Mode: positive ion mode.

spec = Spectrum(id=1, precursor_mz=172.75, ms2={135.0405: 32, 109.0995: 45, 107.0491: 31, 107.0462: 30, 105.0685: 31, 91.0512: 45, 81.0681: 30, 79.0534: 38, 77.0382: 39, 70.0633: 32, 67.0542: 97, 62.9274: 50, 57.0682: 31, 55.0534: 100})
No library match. Formula: undetermined. It comes off at 17.8 min.

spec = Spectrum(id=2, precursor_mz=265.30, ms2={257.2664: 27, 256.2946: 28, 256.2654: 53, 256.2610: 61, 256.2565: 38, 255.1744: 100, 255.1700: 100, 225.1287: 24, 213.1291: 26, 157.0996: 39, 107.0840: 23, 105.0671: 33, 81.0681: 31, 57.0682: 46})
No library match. Formula: undetermined. It comes off at 17.8 min.

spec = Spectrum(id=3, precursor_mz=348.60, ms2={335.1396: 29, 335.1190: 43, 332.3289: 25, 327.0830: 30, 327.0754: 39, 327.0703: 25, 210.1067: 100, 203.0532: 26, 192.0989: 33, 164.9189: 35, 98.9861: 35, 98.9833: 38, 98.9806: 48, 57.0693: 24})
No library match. Formula: undetermined. It comes off at 17.8 min.

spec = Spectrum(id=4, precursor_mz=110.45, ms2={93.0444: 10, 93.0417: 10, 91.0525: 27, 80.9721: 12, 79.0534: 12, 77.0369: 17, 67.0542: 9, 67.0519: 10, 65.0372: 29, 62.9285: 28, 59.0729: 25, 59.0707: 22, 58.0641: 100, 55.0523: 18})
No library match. Formula: undetermined. It comes off at 17.8 min.

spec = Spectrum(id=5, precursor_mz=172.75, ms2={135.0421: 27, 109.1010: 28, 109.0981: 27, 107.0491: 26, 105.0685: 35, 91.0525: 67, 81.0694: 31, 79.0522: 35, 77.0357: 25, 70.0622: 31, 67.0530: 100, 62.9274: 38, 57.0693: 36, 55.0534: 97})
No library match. Formula: undetermined. It comes off at 17.8 min.

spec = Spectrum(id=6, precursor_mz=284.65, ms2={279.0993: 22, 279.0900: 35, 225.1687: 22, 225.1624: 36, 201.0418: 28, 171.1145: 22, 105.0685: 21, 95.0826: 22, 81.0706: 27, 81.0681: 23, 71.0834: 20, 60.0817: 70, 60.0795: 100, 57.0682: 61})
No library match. Formula: undetermined. It comes off at 17.8 min.

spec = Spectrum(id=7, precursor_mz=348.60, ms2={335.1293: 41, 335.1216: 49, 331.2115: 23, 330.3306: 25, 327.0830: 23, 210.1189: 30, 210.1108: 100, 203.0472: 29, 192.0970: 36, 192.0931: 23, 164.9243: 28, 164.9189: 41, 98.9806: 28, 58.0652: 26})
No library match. Formula: undetermined. Low-mass fragments fit 58.0652 C3H8N+. It comes off at 17.8 min.

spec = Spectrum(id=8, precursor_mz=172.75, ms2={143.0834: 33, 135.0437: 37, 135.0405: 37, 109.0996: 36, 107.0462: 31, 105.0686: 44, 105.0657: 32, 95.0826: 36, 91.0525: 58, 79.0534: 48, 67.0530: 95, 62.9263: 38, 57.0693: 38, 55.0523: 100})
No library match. Formula: undetermined. It comes off at 17.8 min.

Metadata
Species named by the depositors: Water
Preparation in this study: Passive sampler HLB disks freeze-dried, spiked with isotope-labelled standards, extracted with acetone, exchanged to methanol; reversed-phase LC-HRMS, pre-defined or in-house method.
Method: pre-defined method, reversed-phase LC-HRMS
Material: river water passive sampler extract
Accession: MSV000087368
